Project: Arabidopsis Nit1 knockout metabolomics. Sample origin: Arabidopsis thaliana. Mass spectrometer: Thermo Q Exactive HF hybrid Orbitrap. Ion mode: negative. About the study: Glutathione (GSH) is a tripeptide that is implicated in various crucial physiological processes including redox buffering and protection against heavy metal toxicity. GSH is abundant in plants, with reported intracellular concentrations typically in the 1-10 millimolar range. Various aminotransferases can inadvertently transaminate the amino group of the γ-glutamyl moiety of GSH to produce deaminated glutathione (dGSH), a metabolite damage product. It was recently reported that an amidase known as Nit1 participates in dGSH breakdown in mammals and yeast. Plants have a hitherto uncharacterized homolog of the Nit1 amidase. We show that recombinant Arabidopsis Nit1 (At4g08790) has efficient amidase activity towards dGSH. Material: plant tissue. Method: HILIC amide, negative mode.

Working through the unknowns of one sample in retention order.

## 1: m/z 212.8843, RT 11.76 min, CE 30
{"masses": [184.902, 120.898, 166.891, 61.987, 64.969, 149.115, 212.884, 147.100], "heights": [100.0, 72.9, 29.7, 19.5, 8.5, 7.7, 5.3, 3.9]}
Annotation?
Likely inorganic or metal-containing ion.

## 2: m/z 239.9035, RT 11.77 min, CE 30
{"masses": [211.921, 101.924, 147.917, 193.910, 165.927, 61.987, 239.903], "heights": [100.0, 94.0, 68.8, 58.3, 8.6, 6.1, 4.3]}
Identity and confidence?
Likely inorganic or metal-containing ion.

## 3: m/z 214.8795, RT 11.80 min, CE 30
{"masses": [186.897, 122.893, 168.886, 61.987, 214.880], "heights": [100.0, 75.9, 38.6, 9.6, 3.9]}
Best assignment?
Likely inorganic or metal-containing ion.

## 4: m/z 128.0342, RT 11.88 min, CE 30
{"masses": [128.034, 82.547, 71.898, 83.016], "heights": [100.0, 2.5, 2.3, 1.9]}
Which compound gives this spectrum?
Ion formula C5H6NO3-; adduct and structure open. This scan alone may not settle the call.

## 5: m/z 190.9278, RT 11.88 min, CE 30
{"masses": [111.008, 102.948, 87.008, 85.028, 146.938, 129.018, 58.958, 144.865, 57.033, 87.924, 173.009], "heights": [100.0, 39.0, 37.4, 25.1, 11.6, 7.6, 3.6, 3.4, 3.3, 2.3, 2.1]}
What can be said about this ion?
Likely inorganic or metal-containing ion. The spectrum may be mixed.

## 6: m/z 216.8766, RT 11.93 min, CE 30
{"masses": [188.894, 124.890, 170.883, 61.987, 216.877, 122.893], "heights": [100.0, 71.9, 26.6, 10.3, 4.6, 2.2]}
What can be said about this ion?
Likely inorganic or metal-containing ion.

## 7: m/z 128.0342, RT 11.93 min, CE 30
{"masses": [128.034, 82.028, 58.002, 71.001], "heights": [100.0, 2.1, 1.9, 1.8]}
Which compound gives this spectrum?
Ion formula C5H6NO3-; adduct and structure open. This scan alone may not settle the call.
Peak formulas, by exact mass: 82.028: C4H4NO- loss of CH2O2; 128.034: C5H6NO3- (precursor)

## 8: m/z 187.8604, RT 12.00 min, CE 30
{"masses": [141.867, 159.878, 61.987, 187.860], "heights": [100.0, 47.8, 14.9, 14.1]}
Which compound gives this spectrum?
Likely inorganic or metal-containing ion.

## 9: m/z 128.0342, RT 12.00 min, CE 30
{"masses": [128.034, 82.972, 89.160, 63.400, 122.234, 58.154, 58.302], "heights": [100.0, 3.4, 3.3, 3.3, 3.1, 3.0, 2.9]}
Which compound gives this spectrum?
Ion formula C5H6NO3-; adduct and structure open. This scan alone may not settle the call.

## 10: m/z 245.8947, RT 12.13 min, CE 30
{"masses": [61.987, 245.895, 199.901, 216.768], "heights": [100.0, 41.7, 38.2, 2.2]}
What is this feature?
Likely inorganic or metal-containing ion. This scan alone may not settle the call.

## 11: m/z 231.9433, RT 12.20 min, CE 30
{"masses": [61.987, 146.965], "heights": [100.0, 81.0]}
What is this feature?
Likely inorganic or metal-containing ion.

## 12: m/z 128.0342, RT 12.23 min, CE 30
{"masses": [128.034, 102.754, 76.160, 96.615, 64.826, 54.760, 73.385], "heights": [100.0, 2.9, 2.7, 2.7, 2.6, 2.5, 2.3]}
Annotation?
Tentative composition C5H6NO3-. This scan alone may not settle the call.

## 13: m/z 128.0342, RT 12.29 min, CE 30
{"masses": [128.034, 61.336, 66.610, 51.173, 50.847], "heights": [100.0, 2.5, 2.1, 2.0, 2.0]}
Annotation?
Tentative composition C5H6NO3-. This scan alone may not settle the call.

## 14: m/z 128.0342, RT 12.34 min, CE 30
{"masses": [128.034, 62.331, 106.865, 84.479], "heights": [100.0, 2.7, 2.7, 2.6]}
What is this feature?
Tentative composition C5H6NO3-. This scan alone may not settle the call.

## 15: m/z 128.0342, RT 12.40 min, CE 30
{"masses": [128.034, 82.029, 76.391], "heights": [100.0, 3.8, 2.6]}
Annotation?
Ion formula C5H6NO3-; adduct and structure open. This scan alone may not settle the call.
Peak formulas, by exact mass: 82.029: C4H4NO- loss of CH2O2; 128.034: C5H6NO3- (precursor)
